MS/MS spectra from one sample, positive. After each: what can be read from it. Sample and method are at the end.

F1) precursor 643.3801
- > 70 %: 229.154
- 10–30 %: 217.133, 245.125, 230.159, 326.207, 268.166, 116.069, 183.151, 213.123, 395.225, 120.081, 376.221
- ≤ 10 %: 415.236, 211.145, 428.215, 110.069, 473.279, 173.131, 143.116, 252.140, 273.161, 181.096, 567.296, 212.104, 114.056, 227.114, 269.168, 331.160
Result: Ion formula probably C33H51N6O7+. A better scan would help confirm this. RT 240 s.
Peak assignments: 114.056 = C5H8NO2+; 120.081 = C8H10N+; 173.131 = C13H17+; 183.151 = C10H19N2O+; 211.145 = C11H19N2O2+; 213.123 = C10H17N2O3+; 217.133 = C13H17N2O+; 229.154 = C11H21N2O3+; 245.125 = C9H17N4O4+; 252.140 = C17H18NO+; 268.166 = C13H22N3O3+; 273.161 = C16H21N2O2+; 331.160 = C13H23N4O6+; 415.236 = C22H31N4O4+

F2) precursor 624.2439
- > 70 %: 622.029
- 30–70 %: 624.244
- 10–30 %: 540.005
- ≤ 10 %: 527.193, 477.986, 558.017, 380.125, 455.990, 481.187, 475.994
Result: The ion is C29H39N5NaO7S+. A better scan would help confirm this. Much of the strong signal is not assigned to this ion. RT 243 s.

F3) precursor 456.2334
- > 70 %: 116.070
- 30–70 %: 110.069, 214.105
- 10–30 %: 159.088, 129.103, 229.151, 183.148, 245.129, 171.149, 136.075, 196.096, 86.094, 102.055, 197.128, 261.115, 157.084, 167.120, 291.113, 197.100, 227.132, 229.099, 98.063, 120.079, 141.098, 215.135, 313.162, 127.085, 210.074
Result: Fragments with one fitting formula: 116.070 C5H10NO2+, 102.055 C4H8NO2+. No confident formula. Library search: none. RT 240 s.

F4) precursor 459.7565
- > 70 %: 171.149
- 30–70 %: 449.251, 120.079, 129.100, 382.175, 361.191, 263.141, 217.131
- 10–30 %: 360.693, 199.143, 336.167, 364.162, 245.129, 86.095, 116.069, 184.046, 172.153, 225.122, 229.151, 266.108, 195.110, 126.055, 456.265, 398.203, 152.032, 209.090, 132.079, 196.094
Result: Fragments with one fitting formula: 116.069 C5H10NO2+, 86.095 C5H12N+. Possible markers: 86.095 (leucine or isoleucine immonium). No confident formula. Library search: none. RT 238 s.

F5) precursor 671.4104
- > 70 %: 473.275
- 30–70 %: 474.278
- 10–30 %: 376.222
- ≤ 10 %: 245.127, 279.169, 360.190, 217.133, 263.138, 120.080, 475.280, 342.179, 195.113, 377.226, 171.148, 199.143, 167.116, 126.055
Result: [M+H]+ of C35H54N6O7; a weak lead is CC(C)CC(NC(=O)C(Cc1ccccc1)NC(=O)C1CCCN1C(=O)C1CCCN1C(=O)C(NC(=O)C(N)C(C)C)C(C)C)C(=O)O or something close to it. RT 245 s.
Peak assignments: 120.080 = C8H10N+; 195.113 = C10H15N2O2+; 199.143 = C10H19N2O2+; 217.133 = C13H17N2O+
Candidates for C35H54N6O7 [M+H]+, with the chance of each: CC(C)CC(NC(=O)C(Cc1ccccc1)NC(=O)C1CCCN1C(=O)C1CCCN1C(=O)C(NC(=O)C(N)C(C)C)C(C)C)C(=O)O, p=58%; CCC(C)C(NC(=O)C(Cc1ccccc1)NC(=O)C1CCCN1C(=O)C1CCCN1C(=O)C(NC(=O)C(N)C(C)C)C(C)C)C(=O)O (in silico), p=5%; not listed, p=37%

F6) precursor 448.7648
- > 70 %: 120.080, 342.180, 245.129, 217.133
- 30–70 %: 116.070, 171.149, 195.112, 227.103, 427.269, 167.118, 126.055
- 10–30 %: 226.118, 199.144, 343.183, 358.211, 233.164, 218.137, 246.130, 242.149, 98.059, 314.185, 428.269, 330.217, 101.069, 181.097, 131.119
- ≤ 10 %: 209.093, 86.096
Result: Fragments with one fitting formula: 116.070 C5H10NO2+, 101.069 C4H9N2O+, 86.096 C5H12N+. No confident formula. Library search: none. RT 237 s.

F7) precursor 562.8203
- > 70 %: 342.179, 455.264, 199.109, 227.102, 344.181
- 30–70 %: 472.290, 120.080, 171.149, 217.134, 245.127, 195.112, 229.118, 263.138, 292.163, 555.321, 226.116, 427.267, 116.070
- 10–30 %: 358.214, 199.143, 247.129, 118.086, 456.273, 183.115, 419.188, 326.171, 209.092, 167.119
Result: Fragments with one fitting formula: 118.086 C5H12NO2+, 116.070 C5H10NO2+. No confident formula. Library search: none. RT 244 s.

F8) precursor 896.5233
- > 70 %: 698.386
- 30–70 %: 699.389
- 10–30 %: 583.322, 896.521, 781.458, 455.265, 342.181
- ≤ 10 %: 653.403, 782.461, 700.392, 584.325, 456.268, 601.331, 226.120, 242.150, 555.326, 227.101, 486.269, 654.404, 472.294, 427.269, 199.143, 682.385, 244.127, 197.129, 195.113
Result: Ion formula probably C45H70N9O10+. RT 239 s.

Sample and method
Source given for the study: environmental samples
Instrument: maXis
Preparation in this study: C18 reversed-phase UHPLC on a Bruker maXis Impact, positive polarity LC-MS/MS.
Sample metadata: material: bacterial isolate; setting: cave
Project: Cave Bacteria Metabolic Profiling
